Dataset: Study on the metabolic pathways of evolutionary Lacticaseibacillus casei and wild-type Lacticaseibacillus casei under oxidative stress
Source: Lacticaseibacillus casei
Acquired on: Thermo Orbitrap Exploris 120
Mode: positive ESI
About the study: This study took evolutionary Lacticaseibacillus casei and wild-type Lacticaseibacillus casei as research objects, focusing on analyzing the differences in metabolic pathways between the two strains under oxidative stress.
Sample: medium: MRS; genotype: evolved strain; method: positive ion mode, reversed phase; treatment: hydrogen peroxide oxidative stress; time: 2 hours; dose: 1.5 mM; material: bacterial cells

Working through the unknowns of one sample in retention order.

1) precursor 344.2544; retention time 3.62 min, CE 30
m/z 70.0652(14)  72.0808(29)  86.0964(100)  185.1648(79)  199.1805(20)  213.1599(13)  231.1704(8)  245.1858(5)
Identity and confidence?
Tentatively Val-Leu-Ile, CCC(C)C(NC(=O)C(CC(C)C)NC(=O)C(N)C(C)C)C(=O)O or a related isomer (C17H33N3O4, [M+H]+). Likely class: Polypeptides.
Peak formulas, by exact mass: 245.1858 C12H25N2O3+; 231.1704 C11H23N2O3+; 213.1599 C11H21N2O2+; 199.1805 C11H23N2O+; 185.1648 C10H21N2O+; 86.0964 C5H12N+; 72.0808 C4H10N+; 70.0652 C4H8N+

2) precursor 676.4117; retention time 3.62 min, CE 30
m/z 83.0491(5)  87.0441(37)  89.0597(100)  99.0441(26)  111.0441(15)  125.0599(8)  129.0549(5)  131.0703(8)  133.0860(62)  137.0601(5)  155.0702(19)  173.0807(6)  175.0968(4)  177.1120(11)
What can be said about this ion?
Tentative composition C30H62NO15+.
Ranked candidates for C30H58O15 [M+NH4]+: CCOCCOCCOCCOCCOCCOC1COC2C(OCCOCCOCCOCCOCCOCCO)COC12 (in silico): 0.12; not listed: 0.88
Peak formulas, by exact mass: 177.1120 C8H17O4+; 175.0968 C8H15O4+; 173.0807 C8H13O4+; 155.0702 C8H11O3+; 137.0601 C8H9O2+; 133.0860 C6H13O3+; 131.0703 C6H11O3+; 129.0549 C6H9O3+; 125.0599 C7H9O2+; 111.0441 C6H7O2+; 99.0441 C5H7O2+; 89.0597 C4H9O2+; 87.0441 C4H7O2+; 83.0491 C5H7O+

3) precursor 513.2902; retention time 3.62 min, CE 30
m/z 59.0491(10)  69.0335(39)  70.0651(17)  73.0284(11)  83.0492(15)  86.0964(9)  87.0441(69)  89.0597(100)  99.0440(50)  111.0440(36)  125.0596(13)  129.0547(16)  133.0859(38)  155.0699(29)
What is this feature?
Fragments with one fitting formula: 155.0699 C8H11O3+, 133.0859 C6H13O3+, 129.0547 C6H9O3+, 125.0596 C7H9O2+, 111.0440 C6H7O2+, 99.0440 C5H7O2+, 89.0597 C4H9O2+, 87.0441 C4H7O2+, 86.0964 C5H12N+, 83.0492 C5H7O+, 73.0284 C3H5O2+, 70.0651 C4H8N+, 69.0335 C4H5O+, 59.0491 C3H7O+. No formula scored well. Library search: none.

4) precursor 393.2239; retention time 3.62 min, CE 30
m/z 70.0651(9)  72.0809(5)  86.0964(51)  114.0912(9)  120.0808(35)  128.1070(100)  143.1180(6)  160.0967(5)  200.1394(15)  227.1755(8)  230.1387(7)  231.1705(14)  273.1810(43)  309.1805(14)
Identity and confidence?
C17H33N2O8+; most likely C17H32N2O8 as [M+H]+. No structure assigned. Likely class: Carboxylic acids and derivatives.
Peak formulas, by exact mass: 309.1805 C16H25N2O4+; 273.1810 C13H25N2O4+; 231.1705 C11H23N2O3+; 230.1387 C11H20NO4+; 227.1755 C12H23N2O2+; 160.0967 C7H14NO3+; 143.1180 C7H15N2O+; 128.1070 C7H14NO+; 120.0808 C8H10N+; 114.0912 C6H12NO+; 86.0964 C5H12N+; 72.0809 C4H10N+; 70.0651 C4H8N+

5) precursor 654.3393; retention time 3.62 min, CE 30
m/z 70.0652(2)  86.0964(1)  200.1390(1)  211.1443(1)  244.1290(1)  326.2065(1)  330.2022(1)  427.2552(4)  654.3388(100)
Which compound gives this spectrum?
Fragments with one fitting formula: 86.0964 C5H12N+, 70.0652 C4H8N+. No formula scored well. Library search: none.

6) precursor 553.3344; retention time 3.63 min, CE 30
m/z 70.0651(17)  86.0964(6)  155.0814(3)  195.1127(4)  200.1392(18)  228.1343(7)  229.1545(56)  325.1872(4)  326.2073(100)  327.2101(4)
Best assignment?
Tentatively CCC(C)C(NC(=O)C(N)CC(N)=O)C(=O)N1CCCC1C(=O)N1CCCC1C(=O)NC(CC(C)C)C(=O)O or a related isomer (C26H44N6O7, [M+H]+). Likely class: Polypeptides.
Ranked candidates for C26H44N6O7 [M+H]+: CCC(C)C(NC(=O)C(N)CC(N)=O)C(=O)N1CCCC1C(=O)N1CCCC1C(=O)NC(CC(C)C)C(=O)O: 0.30; CCC(C)C(NC(=O)C1CCCN1C(=O)C1CCCN1C(=O)C(NC(=O)C(N)CC(N)=O)C(C)CC)C(=O)O (in silico): 0.10; not listed: 0.60
Peak formulas, by exact mass: 326.2073 C16H28N3O4+; 229.1545 C11H21N2O3+; 228.1343 C10H18N3O3+; 200.1392 C9H18N3O2+; 195.1127 C10H15N2O2+; 86.0964 C5H12N+; 70.0651 C4H8N+

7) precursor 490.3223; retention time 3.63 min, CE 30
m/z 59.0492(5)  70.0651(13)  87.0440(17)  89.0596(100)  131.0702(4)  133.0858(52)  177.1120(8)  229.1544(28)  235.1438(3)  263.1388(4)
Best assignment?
C21H48NO11+; most likely C21H44O11 as [M+NH4]+. No structure assigned. Likely class: Organooxygen compounds. This scan alone may not settle the call.
Peak formulas, by exact mass: 177.1120 C8H17O4+; 133.0858 C6H13O3+; 89.0596 C4H9O2+; 87.0440 C4H7O2+; 59.0492 C3H7O+

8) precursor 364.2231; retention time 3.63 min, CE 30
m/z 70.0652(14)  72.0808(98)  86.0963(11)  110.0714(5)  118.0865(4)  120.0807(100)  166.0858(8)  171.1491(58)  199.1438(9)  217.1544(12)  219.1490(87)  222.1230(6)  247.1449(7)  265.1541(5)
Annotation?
Tentatively Val-Phe-Val, CC(C)C(N)C(=O)NC(Cc1ccccc1)C(=O)NC(C(=O)O)C(C)C or a related isomer (C19H29N3O4, [M+H]+). Likely class: Polypeptides.
Ranked candidates for C19H29N3O4 [M+H]+: Phe-Val-Val, CC(C)C(NC(=O)C(NC(=O)C(N)Cc1ccccc1)C(C)C)C(=O)O: 0.30; Val-Phe-Val, CC(C)C(N)C(=O)NC(Cc1ccccc1)C(=O)NC(C(=O)O)C(C)C: 0.05; not listed: 0.65
Peak formulas, by exact mass: 265.1541 C14H21N2O3+; 247.1449 C14H19N2O2+; 222.1230 C11H16N3O2+; 219.1490 C13H19N2O+; 217.1544 C10H21N2O3+; 199.1438 C10H19N2O2+; 171.1491 C9H19N2O+; 166.0858 C9H12NO2+; 120.0807 C8H10N+; 110.0714 C5H8N3+; 86.0963 C5H12N+; 72.0808 C4H10N+; 70.0652 C4H8N+

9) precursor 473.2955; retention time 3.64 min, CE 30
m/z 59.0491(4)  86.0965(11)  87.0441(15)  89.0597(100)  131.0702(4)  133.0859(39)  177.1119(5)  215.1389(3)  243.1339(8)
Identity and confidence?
Fragments with one fitting formula: 133.0859 C6H13O3+, 89.0597 C4H9O2+, 87.0441 C4H7O2+, 86.0965 C5H12N+. No formula scored well. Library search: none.

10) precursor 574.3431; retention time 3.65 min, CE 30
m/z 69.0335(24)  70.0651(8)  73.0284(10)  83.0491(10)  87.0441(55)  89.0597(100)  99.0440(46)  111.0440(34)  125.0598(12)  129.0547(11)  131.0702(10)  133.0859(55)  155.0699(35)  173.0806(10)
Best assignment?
C25H52NO13+; most likely C25H48O13 as [M+NH4]+. No structure assigned.
Peak formulas, by exact mass: 173.0806 C8H13O4+; 155.0699 C8H11O3+; 133.0859 C6H13O3+; 131.0702 C6H11O3+; 129.0547 C6H9O3+; 125.0598 C7H9O2+; 111.0440 C6H7O2+; 99.0440 C5H7O2+; 89.0597 C4H9O2+; 87.0441 C4H7O2+; 83.0491 C5H7O+; 73.0284 C3H5O2+; 69.0335 C4H5O+

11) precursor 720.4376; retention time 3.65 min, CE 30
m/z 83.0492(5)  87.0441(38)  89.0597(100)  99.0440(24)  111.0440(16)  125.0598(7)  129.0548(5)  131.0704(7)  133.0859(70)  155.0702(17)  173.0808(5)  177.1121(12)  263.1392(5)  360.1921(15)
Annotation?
Tentatively HO-PEG15-OH, OCCOCCOCCOCCOCCOCCOCCOCCOCCOCCOCCOCCOCCOCCOCCO (C30H62O16, [M+CH3CN+H]+). Another ion of the same compound would help confirm this.
Peak formulas, by exact mass: 360.1921 C21H28O5+•; 177.1121 C8H17O4+; 173.0808 C8H13O4+; 155.0702 C8H11O3+; 133.0859 C6H13O3+; 131.0704 C6H11O3+; 129.0548 C6H9O3+; 125.0598 C7H9O2+; 111.0440 C6H7O2+; 99.0440 C5H7O2+; 89.0597 C4H9O2+; 87.0441 C4H7O2+; 83.0492 C5H7O+

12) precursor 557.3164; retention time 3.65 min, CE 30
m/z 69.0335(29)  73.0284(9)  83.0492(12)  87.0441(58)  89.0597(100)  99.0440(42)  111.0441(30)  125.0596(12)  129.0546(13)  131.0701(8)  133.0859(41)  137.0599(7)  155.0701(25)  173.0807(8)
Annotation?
Tentative composition C25H49O13+.
Peak formulas, by exact mass: 173.0807 C8H13O4+; 155.0701 C8H11O3+; 137.0599 C8H9O2+; 133.0859 C6H13O3+; 131.0701 C6H11O3+; 129.0546 C6H9O3+; 125.0596 C7H9O2+; 111.0441 C6H7O2+; 99.0440 C5H7O2+; 89.0597 C4H9O2+; 87.0441 C4H7O2+; 83.0492 C5H7O+; 73.0284 C3H5O2+; 69.0335 C4H5O+

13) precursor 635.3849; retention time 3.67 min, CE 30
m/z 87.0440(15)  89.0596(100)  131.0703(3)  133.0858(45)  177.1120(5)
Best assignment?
Likely HO-PEG14-OH, OCCOCCOCCOCCOCCOCCOCCOCCOCCOCCOCCOCCOCCOCCO (C28H58O15, [M+H]+). Likely class: Organooxygen compounds.
Ranked candidates for C28H58O15 [M+H]+: HO-PEG14-OH, OCCOCCOCCOCCOCCOCCOCCOCCOCCOCCOCCOCCOCCOCCO: 0.83; not listed: 0.17
Peak formulas, by exact mass: 177.1120 C8H17O4+ (*CCOCCOCCOCCO); 133.0858 C6H13O3+ (*CCOCCOCCO); 89.0596 C4H9O2+ (*CCOCCO); 87.0440 C4H7O2+

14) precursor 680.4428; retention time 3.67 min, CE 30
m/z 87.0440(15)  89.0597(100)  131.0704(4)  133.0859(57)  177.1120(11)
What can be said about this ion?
C30H66NO15+; most likely C30H62O15 as [M+NH4]+. No structure assigned. Likely class: Organooxygen compounds.
Ranked candidates for C30H62O15 [M+NH4]+: CCOCCOCCOCCOCCOCCOCCOCCOCCOCCOCCOCCOCCOCCOCCO: 0.43; OCCOCCOCCOCCOCCOCCOCCCCOCCOCCOCCOCCOCCOCCOCCO: 0.17; not listed: 0.40
Peak formulas, by exact mass: 177.1120 C8H17O4+; 133.0859 C6H13O3+; 89.0597 C4H9O2+; 87.0440 C4H7O2+

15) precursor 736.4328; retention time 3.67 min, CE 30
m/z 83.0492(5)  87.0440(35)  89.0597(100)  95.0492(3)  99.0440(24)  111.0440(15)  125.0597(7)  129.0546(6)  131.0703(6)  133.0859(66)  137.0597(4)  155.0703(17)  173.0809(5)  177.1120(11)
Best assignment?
C32H66NO17+; most likely C32H62O17 as [M+NH4]+. No structure assigned.
Ranked candidates for C32H62O17 [M+NH4]+: OCCOCCOCCOCCOCCOCCOCCOC1COC2C(OCCOCCOCCOCCOCCOCCO)COC12 (in silico): 0.12; not listed: 0.88
Peak formulas, by exact mass: 177.1120 C8H17O4+; 173.0809 C8H13O4+; 155.0703 C8H11O3+; 137.0597 C8H9O2+; 133.0859 C6H13O3+; 131.0703 C6H11O3+; 129.0546 C6H9O3+; 125.0597 C7H9O2+; 111.0440 C6H7O2+; 99.0440 C5H7O2+; 89.0597 C4H9O2+; 87.0440 C4H7O2+; 83.0492 C5H7O+

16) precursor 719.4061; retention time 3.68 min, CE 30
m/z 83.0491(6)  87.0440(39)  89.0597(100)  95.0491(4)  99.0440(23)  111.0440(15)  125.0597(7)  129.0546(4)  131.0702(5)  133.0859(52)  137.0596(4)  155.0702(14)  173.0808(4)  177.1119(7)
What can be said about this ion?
C32H63O17+; most likely C32H62O17 as [M+H]+. No structure assigned. Another ion of the same compound would help confirm this.
Peak formulas, by exact mass: 177.1119 C8H17O4+; 155.0702 C8H11O3+; 133.0859 C6H13O3+; 131.0702 C6H11O3+; 129.0546 C6H9O3+; 125.0597 C7H9O2+; 111.0440 C6H7O2+; 99.0440 C5H7O2+; 89.0597 C4H9O2+; 87.0440 C4H7O2+; 83.0491 C5H7O+

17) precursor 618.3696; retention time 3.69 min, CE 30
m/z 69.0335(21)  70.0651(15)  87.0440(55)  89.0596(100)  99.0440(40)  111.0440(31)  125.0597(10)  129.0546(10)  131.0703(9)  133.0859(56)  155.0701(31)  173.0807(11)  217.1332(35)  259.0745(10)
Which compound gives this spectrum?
C27H56NO14+; most likely C27H52O14 as [M+NH4]+. No structure assigned.
Peak formulas, by exact mass: 259.0745 C18H11O2+; 173.0807 C8H13O4+; 155.0701 C8H11O3+; 133.0859 C6H13O3+; 131.0703 C6H11O3+; 129.0546 C6H9O3+; 125.0597 C7H9O2+; 111.0440 C6H7O2+; 99.0440 C5H7O2+; 89.0596 C4H9O2+; 87.0440 C4H7O2+; 69.0335 C4H5O+

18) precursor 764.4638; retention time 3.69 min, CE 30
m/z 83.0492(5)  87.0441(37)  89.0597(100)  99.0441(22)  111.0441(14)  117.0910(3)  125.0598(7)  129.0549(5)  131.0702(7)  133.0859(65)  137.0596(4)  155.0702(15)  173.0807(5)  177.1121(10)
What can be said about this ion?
Tentatively HO-PEG16-OH, OCCOCCOCCOCCOCCOCCOCCOCCOCCOCCOCCOCCOCCOCCOCCOCCO (C32H66O17, [M+CH3CN+H]+). Another ion of the same compound would help confirm this.
Peak formulas, by exact mass: 177.1121 C8H17O4+; 173.0807 C8H13O4+; 155.0702 C8H11O3+; 137.0596 C8H9O2+; 133.0859 C6H13O3+; 131.0702 C6H11O3+; 129.0549 C6H9O3+; 125.0598 C7H9O2+; 111.0441 C6H7O2+; 99.0441 C5H7O2+; 89.0597 C4H9O2+; 87.0441 C4H7O2+; 83.0492 C5H7O+

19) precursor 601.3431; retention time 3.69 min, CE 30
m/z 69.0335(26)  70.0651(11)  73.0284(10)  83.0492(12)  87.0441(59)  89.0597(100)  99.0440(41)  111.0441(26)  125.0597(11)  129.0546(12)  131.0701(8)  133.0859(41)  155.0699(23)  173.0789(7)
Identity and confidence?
Fragments with one fitting formula: 155.0699 C8H11O3+, 133.0859 C6H13O3+, 131.0701 C6H11O3+, 129.0546 C6H9O3+, 125.0597 C7H9O2+, 111.0441 C6H7O2+, 99.0440 C5H7O2+, 89.0597 C4H9O2+, 87.0441 C4H7O2+, 83.0492 C5H7O+, 73.0284 C3H5O2+, 70.0651 C4H8N+, 69.0335 C4H5O+. No formula scored well. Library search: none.

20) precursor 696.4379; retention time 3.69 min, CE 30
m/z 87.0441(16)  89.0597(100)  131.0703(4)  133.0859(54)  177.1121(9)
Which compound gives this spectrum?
Likely HO-PEG15-OH, OCCOCCOCCOCCOCCOCCOCCOCCOCCOCCOCCOCCOCCOCCOCCO (C30H62O16, [M+NH4]+). Likely class: Organooxygen compounds.
Ranked candidates for C30H62O16 [M+NH4]+: HO-PEG15-OH, OCCOCCOCCOCCOCCOCCOCCOCCOCCOCCOCCOCCOCCOCCOCCO: 0.89; not listed: 0.11
Peak formulas, by exact mass: 177.1121 C8H17O4+ (*CCOCCOCCOCCO); 133.0859 C6H13O3+ (*CCOCCOCCO); 89.0597 C4H9O2+ (*CCOCCO); 87.0441 C4H7O2+

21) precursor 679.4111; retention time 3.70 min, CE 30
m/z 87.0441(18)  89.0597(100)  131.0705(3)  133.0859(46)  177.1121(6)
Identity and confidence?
Likely HO-PEG15-OH, OCCOCCOCCOCCOCCOCCOCCOCCOCCOCCOCCOCCOCCOCCOCCO (C30H62O16, [M+H]+). Likely class: Organooxygen compounds.
Ranked candidates for C30H62O16 [M+H]+: HO-PEG15-OH, OCCOCCOCCOCCOCCOCCOCCOCCOCCOCCOCCOCCOCCOCCOCCO: 0.86; not listed: 0.14
Peak formulas, by exact mass: 177.1121 C8H17O4+ (*CCOCCOCCOCCO); 133.0859 C6H13O3+ (*CCOCCOCCO); 89.0597 C4H9O2+ (*CCOCCO); 87.0441 C4H7O2+

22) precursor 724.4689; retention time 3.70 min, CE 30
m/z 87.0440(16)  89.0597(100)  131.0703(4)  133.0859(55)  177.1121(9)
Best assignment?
Tentative composition C32H70NO16+.
Ranked candidates for C32H66O16 [M+NH4]+: OCCOCCOCCOCCOCCOCCOCCOCCCCOCCOCCOCCOCCOCCOCCOCCO (in silico): 0.11; CCOCCOCCOCCOCCOCCOCCOCCOCCOCCOCCOCCOCCOCCOCCOCCO: 0.04; not listed: 0.85
Peak formulas, by exact mass: 177.1121 C8H17O4+; 133.0859 C6H13O3+; 89.0597 C4H9O2+; 87.0440 C4H7O2+

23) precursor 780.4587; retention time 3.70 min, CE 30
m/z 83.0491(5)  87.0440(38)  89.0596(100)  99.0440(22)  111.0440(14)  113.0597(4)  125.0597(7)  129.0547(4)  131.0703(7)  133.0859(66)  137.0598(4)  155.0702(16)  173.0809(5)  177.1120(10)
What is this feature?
Fragments with one fitting formula: 155.0702 C8H11O3+, 133.0859 C6H13O3+, 131.0703 C6H11O3+, 125.0597 C7H9O2+, 111.0440 C6H7O2+, 99.0440 C5H7O2+, 89.0596 C4H9O2+, 87.0440 C4H7O2+, 83.0491 C5H7O+. No formula scored well. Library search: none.

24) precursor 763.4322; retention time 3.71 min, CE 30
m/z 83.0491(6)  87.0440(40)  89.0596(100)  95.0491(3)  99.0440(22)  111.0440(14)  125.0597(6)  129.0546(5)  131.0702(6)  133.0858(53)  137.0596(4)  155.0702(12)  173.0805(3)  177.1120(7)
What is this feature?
Fragments with one fitting formula: 155.0702 C8H11O3+, 133.0858 C6H13O3+, 131.0702 C6H11O3+, 125.0597 C7H9O2+, 111.0440 C6H7O2+, 99.0440 C5H7O2+, 89.0596 C4H9O2+, 87.0440 C4H7O2+, 83.0491 C5H7O+. No formula scored well. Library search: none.

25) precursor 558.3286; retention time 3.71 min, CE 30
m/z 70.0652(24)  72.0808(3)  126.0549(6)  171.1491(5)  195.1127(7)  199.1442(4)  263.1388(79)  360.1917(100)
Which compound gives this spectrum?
[M+H]+ of C29H43N5O6; probably CC(C)C(N)C(=O)NC(C(=O)N1CCCC1C(=O)N1CCCC1C(=O)NC(Cc1ccccc1)C(=O)O)C(C)C or a near isomer. Likely class: Polypeptides.
Ranked candidates for C29H43N5O6 [M+H]+: CC(C)C(N)C(=O)NC(C(=O)N1CCCC1C(=O)N1CCCC1C(=O)NC(Cc1ccccc1)C(=O)O)C(C)C: 0.79; not listed: 0.21
Peak formulas, by exact mass: 360.1917 C19H26N3O4+; 263.1388 C14H19N2O3+; 199.1442 C10H19N2O2+; 195.1127 C10H15N2O2+; 171.1491 C9H19N2O+; 126.0549 C6H8NO2+; 70.0652 C4H8N+

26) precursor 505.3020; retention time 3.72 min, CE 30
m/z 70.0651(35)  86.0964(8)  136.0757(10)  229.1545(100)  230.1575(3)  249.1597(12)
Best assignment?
Tentatively CCC(C)C(NC(=O)C1CCCN1C(=O)C(NC(=O)C(N)Cc1ccc(O)cc1)C(C)CC)C(=O)O or a related isomer (C26H40N4O6, [M+H]+).
Peak formulas, by exact mass: 249.1597 C14H21N2O2+; 229.1545 C11H21N2O3+; 136.0757 C8H10NO+; 86.0964 C5H12N+; 70.0651 C4H8N+

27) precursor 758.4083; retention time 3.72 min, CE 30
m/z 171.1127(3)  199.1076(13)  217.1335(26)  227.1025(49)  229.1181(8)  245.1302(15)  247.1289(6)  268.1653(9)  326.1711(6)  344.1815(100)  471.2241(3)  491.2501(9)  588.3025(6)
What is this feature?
C37H56N7O10+; most likely C37H55N7O10 as [M+H]+. No structure assigned. Likely class: Carboxylic acids and derivatives.
Ranked candidates for C37H55N7O10 [M+H]+: CC(NC(=O)C(N)C(C)C)C(=O)N1CCCC1C(=O)NC(Cc1ccccc1)C(=O)N1CCCC1C(=O)NC(CCC(=O)O)C(=O)NC(C(=O)O)C(C)C (in silico): 0.22; not listed: 0.78
Peak formulas, by exact mass: 588.3025 C29H42N5O8+; 491.2501 C24H35N4O7+; 344.1815 C15H26N3O6+; 326.1711 C15H24N3O5+; 268.1653 C13H22N3O3+; 247.1289 C10H19N2O5+; 229.1181 C10H17N2O4+; 227.1025 C10H15N2O4+; 217.1335 C13H17N2O+; 199.1076 C9H15N2O3+

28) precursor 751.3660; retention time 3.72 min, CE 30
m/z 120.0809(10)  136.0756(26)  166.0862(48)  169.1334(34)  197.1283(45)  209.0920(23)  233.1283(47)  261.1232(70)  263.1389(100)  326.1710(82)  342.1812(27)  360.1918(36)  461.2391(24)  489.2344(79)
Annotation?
[M+H]+ of C38H50N6O10; probably CC(C)C(NC(=O)C1CCCN1C(=O)C(N)Cc1ccc(O)cc1)C(=O)NC(CCC(=O)O)C(=O)N1CCCC1C(=O)NC(Cc1ccccc1)C(=O)O or a near isomer. Likely class: Carboxylic acids and derivatives.
Ranked candidates for C38H50N6O10 [M+H]+: CC(C)C(NC(=O)C1CCCN1C(=O)C(N)Cc1ccc(O)cc1)C(=O)NC(CCC(=O)O)C(=O)N1CCCC1C(=O)NC(Cc1ccccc1)C(=O)O: 0.79; not listed: 0.21
Peak formulas, by exact mass: 489.2344 C24H33N4O7+; 360.1918 C19H26N3O4+; 342.1812 C19H24N3O3+; 326.1710 C15H24N3O5+; 263.1389 C14H19N2O3+; 261.1232 C14H17N2O3+; 233.1283 C13H17N2O2+; 209.0920 C10H13N2O3+; 197.1283 C10H17N2O2+; 169.1334 C9H17N2O+; 166.0862 C9H12NO2+; 136.0756 C8H10NO+; 120.0809 C8H10N+

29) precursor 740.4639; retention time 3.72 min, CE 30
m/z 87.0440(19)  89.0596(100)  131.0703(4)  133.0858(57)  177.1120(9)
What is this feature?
Likely HO-PEG16-OH, OCCOCCOCCOCCOCCOCCOCCOCCOCCOCCOCCOCCOCCOCCOCCOCCO (C32H66O17, [M+NH4]+). Likely class: Organooxygen compounds.
Ranked candidates for C32H66O17 [M+NH4]+: HO-PEG16-OH, OCCOCCOCCOCCOCCOCCOCCOCCOCCOCCOCCOCCOCCOCCOCCOCCO: 0.84; not listed: 0.16
Peak formulas, by exact mass: 177.1120 C8H17O4+ (*CCOCCOCCOCCO); 133.0858 C6H13O3+ (*CCOCCOCCO); 131.0703 C6H11O3+; 89.0596 C4H9O2+ (*CCOCCO); 87.0440 C4H7O2+
